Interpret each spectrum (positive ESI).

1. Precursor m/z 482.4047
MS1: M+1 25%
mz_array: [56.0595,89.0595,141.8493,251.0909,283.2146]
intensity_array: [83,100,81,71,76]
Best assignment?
Best ion formula, uncertain: C25H56NO7+. A better scan would help confirm this. Some main peaks are unassigned, so the spectrum may be mixed. Retention time: 2.8 min. Energy setting: 50.

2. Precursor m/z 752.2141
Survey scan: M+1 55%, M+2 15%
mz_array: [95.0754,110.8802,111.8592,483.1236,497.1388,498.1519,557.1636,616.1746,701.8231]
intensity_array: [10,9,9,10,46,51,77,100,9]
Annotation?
Tentative formulas, best first: C32H38N3O18+, score 0.46. Retention time: 2.8 min. Energy setting: 50.

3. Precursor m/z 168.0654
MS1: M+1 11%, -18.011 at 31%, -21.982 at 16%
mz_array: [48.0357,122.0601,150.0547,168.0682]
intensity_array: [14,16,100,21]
ion: [null,"C7H8NO+ loss of CH2O2","C8H8NO2+ loss of H2O",null]
Annotation?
C8H10NO3+; most likely C8H9NO3 as [M+H]+. No structure assigned. Retention time: 2.8 min. Energy setting: 50.
Possible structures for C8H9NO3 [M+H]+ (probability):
  Pyridoxal, Cc1ncc(CO)c(C=O)c1O: 0.15
  something else: 0.85

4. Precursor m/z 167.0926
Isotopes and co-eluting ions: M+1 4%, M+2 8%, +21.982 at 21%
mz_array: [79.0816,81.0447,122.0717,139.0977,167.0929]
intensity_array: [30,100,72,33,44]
ion: [null,"C4H5N2+ loss of C3H6N2O","C6H8N3+ loss of CH3NO","C6H11N4+ loss of CO","precursor"]
What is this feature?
Tentatively 4-amino-5-formamidomethyl-2-methylpyrimidine, Cc1ncc(CNC=O)c(N)n1 (C7H10N4O, [M+H]+). Retention time: 2.8 min. Energy setting: 50.
Possible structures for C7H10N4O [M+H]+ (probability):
  4-amino-5-formamidomethyl-2-methylpyrimidine, Cc1ncc(CNC=O)c(N)n1: 0.64
  something else: 0.36

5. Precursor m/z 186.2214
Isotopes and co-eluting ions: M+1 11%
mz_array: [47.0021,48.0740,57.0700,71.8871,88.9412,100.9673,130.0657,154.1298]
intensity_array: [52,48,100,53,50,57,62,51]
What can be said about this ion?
Best ion formula, uncertain: C12H28N+. Some main peaks are unassigned, so the spectrum may be mixed. Retention time: 2.8 min. Energy setting: 50.

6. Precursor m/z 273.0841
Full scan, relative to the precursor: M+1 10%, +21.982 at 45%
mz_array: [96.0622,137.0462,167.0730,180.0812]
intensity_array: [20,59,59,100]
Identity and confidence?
Best ion formula, uncertain: C10H9N8O2+. A better scan would help confirm this. Some main peaks are unassigned, so the spectrum may be mixed. Retention time: 2.8 min. Energy setting: 50.

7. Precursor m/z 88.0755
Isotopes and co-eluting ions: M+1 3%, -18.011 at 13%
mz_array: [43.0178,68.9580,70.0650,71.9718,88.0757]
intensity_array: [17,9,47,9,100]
ion: ["C2H3O+ loss of C2H7N",null,"C4H8N+ loss of H2O",null,"precursor"]
What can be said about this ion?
C4H10NO+; most likely C4H9NO as [M+H]+. No structure assigned. Retention time: 2.9 min. Energy setting: 50.
Possible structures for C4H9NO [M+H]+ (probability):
  3-aminobut-3-en-2-ol, C=C(N)C(C)O: 0.10
  2-(1-Aziridinyl)ethanol, OCCN1CC1: 0.06
  (1-methylaziridin-2-yl)methanol, CN1CC1CO: 0.05
  something else: 0.79

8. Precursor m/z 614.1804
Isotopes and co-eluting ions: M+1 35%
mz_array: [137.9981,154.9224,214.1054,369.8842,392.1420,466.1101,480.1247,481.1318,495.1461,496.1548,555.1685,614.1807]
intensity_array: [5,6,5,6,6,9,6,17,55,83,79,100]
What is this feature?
No annotation. Retention time: 2.9 min. Energy setting: 50.

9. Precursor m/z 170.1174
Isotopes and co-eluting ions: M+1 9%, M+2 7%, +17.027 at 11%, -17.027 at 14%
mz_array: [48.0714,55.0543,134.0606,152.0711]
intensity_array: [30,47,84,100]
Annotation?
Best ion formula, uncertain: C9H16NO2+. Some main peaks are unassigned, so the spectrum may be mixed. Retention time: 2.8 min. Energy setting: 50.

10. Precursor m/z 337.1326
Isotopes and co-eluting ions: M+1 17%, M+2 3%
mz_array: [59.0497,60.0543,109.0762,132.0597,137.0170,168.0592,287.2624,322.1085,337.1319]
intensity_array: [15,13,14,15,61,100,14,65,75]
ion: ["C3H7O+",null,"C6H9N2+","C4H10N3S+","C6H5N2S+","C7H10N3S+ loss of C8H11NO3",null,"C14H18N4O3S+•","precursor"]
Annotation?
Best ion formula, uncertain: C15H21N4O3S+. Retention time: 2.9 min. Energy setting: 50.

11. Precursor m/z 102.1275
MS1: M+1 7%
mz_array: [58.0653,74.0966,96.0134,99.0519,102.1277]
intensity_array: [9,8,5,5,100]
ion: ["C3H8N+ loss of C3H8","C4H12N+ loss of C2H4",null,null,"precursor"]
Identity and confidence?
C6H16N+; most likely C6H15N as [M+H]+. No structure assigned. Likely class: Organonitrogen compounds. Retention time: 2.9 min. Energy setting: 50.
Possible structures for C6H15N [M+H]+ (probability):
  Triethylamine, CCN(CC)CC: 0.41
  hexylamine, CCCCCCN: 0.28
  1,3-Dimethylbutylamine, CC(C)CC(C)N: 0.06
  something else: 0.25

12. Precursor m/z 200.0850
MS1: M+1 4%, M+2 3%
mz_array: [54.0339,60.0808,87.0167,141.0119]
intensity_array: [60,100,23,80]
ion: ["C3H4N+ loss of C5H10N2OS","C3H10N+ loss of C5H4N2OS",null,"C5H5N2OS+ loss of C3H9N"]
Best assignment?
Best ion formula, uncertain: C8H14N3OS+. Retention time: 2.9 min. Energy setting: 50.

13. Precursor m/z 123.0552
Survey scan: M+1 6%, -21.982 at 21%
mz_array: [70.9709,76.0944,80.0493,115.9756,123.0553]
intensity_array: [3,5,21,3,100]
ion: [null,null,"C5H6N+ loss of HNCO",null,"precursor"]
Annotation?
C6H7N2O+; most likely C6H6N2O as [M+H]+. No structure assigned. Retention time: 2.8 min. Energy setting: 50.
Possible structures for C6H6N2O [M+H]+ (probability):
  Nicotinamide, NC(=O)c1cccnc1: 0.43
  Isonicotinamide, NC(=O)c1ccncc1: 0.08
  4H-pyrrolo[1,2-e][1,2,5]oxadiazine, C1=NOc2cccn2C1: 0.04
  something else: 0.45

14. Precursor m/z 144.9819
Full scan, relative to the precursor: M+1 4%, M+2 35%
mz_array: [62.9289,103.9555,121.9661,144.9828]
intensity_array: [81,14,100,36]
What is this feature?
Likely inorganic or metal-containing ion. Retention time: 2.8 min. Energy setting: 50.

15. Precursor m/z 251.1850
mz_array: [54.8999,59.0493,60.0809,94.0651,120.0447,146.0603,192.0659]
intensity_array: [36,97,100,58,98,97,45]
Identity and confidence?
Composition C12H27O5+; not identified further. A better scan would help confirm this. Some main peaks are unassigned, so the spectrum may be mixed. The spectrum may be mixed. Retention time: 2.8 min. Energy setting: 50.

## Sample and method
Species: Homo sapiens (uninfected)
MS platform: Thermo Orbitrap Exploris 240
Time: 12 h
Dose: 41 µM
Health: uninfected
Material: red blood cells
Sample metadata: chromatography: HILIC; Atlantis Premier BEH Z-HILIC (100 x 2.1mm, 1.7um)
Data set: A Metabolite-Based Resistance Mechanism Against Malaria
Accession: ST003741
